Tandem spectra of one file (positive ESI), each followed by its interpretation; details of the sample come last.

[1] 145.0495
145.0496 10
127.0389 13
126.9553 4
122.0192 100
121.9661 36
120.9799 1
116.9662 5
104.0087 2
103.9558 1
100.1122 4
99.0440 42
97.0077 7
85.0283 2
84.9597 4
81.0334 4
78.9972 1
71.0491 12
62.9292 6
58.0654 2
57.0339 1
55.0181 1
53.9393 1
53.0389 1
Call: Ion formula C6H9O4+; adduct and structure open. Some main peaks are unassigned, so the spectrum may be mixed. Elutes at 18.9 min.

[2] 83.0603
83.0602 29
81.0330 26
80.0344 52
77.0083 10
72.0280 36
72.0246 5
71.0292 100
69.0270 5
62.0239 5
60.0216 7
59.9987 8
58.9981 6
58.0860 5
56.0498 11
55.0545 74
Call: C4H7N2+; most likely C4H6N2 as [M+H]+. No structure assigned. Some main peaks are unassigned, so the spectrum may be mixed. Elutes at 19.0 min.

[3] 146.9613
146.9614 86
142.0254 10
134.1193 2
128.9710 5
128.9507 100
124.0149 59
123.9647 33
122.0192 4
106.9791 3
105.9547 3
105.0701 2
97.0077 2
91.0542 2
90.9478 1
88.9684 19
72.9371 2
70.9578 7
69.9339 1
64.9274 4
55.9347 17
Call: Reads as inorganic or metal-containing ion. A better scan would help confirm this. Elutes at 18.9 min.

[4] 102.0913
102.0913 100 <precursor>
97.0076 87
91.0007 3
88.0231 3
87.0678 49
85.0282 5
84.0889 5
84.0443 6
79.0057 5
78.9969 10
74.0964 36 <C4H12N+ (loss of CO)>
74.0599 11 <C3H8NO+ (loss of C2H4)>
72.0809 6 <C4H10N+ (loss of CH2O)>
67.9353 2
61.0399 23
60.9866 3
60.9579 8
60.0446 43 <C2H6NO+ (loss of C3H6)>
58.0654 17 <C3H8N+ (loss of C2H4O)>
57.0701 4 <C4H9+ (loss of CH3NO)>
56.9650 7
56.0579 2
56.0496 3
Call: Ion formula C5H12NO+; adduct and structure open. Elutes at 18.9 min.

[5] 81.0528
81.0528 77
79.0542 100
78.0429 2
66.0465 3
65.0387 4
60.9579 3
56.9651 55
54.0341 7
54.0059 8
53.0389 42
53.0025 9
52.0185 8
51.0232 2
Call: Not annotated. Elutes at 18.9 min.

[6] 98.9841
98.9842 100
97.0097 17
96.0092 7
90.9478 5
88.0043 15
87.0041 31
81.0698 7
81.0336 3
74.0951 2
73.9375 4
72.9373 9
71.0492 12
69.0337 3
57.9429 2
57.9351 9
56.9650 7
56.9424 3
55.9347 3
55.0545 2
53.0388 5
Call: Unknown. Elutes at 18.9 min.

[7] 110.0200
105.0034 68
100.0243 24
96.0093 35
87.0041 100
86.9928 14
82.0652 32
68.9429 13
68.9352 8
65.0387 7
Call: Reads as magnesium adduct ion (MgC2H4N3O+). A better scan would help confirm this. Elutes at 18.9 min.

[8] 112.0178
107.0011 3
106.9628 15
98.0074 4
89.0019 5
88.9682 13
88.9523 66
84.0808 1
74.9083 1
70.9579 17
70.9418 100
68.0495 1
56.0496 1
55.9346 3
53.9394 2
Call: Reads as inorganic or metal-containing ion. Elutes at 18.9 min.

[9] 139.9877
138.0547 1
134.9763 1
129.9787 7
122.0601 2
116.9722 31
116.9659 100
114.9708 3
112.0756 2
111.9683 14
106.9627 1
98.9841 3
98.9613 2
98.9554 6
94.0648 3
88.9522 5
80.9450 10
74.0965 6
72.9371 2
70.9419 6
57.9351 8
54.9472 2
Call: Reads as inorganic or metal-containing ion. Elutes at 19.0 min.

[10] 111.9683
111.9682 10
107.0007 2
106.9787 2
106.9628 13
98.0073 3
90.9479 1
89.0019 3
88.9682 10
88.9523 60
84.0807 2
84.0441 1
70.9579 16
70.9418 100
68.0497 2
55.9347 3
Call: Reads as inorganic or metal-containing ion. Elutes at 18.9 min.

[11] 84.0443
84.0444 100 <precursor>
76.0558 4
56.0497 21 <C3H6N+ (loss of CO)>
Call: C4H6NO+; most likely C4H5NO as [M+H]+. No structure assigned. A better scan would help confirm this. Elutes at 19.0 min.
Candidates for C4H5NO [M+H]+, with the chance of each: 3-methylideneazetidin-2-one, C=C1CNC1=O: 5%; allyl isocyanate, C=CCN=C=O: 4%; 3-ethenylaziridin-2-one, C=CC1NC1=O: 3%; other: 88%

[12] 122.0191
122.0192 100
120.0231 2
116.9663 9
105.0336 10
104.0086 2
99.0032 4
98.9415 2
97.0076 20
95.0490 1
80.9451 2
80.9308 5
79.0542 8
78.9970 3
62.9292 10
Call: Unknown. Elutes at 18.9 min.

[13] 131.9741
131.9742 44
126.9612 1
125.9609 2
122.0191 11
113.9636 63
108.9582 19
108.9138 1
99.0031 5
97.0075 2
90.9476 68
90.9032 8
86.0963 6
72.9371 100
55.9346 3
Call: Reads as inorganic or metal-containing ion. Elutes at 18.9 min.

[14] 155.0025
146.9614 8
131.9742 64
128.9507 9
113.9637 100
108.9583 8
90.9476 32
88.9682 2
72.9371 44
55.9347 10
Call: Reads as inorganic or metal-containing ion. Elutes at 18.9 min.

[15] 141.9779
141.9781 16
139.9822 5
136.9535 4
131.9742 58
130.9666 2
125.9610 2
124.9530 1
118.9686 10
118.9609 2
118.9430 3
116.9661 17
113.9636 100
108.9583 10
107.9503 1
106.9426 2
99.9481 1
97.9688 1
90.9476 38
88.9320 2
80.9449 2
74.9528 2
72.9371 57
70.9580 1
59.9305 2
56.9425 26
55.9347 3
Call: Reads as inorganic or metal-containing ion. Elutes at 18.9 min.

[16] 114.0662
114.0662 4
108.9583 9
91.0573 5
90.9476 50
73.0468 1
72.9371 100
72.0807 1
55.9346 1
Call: Best ion formula, uncertain: C4H8N3O+. This spectrum alone may not be enough to confirm it. Some main peaks are unassigned, so the spectrum may be mixed. Elutes at 18.9 min.

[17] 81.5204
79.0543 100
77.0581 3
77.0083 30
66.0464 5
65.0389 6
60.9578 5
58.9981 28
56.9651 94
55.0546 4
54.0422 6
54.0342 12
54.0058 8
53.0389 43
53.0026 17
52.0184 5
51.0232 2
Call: No annotation. Elutes at 18.9 min.

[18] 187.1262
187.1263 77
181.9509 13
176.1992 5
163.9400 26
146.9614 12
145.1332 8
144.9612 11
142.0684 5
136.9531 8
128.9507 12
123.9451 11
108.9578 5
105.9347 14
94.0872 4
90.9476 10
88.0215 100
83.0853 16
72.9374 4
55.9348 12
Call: Best ion formula, uncertain: C9H19N2S+. This spectrum alone may not be enough to confirm it. Elutes at 18.9 min.

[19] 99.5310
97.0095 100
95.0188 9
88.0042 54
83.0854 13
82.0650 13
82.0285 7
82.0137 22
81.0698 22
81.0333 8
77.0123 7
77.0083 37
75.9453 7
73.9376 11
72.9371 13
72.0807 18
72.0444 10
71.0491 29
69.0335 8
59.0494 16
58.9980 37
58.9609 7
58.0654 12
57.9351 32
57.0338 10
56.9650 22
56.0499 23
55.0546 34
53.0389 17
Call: Not annotated. Elutes at 19.0 min.

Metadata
Species: Homo sapiens
Run details: treatment: omnivore diet; method: LC-MS/MS positive, data-dependent MS2 setting IE1; extract: wet; material: stool
Data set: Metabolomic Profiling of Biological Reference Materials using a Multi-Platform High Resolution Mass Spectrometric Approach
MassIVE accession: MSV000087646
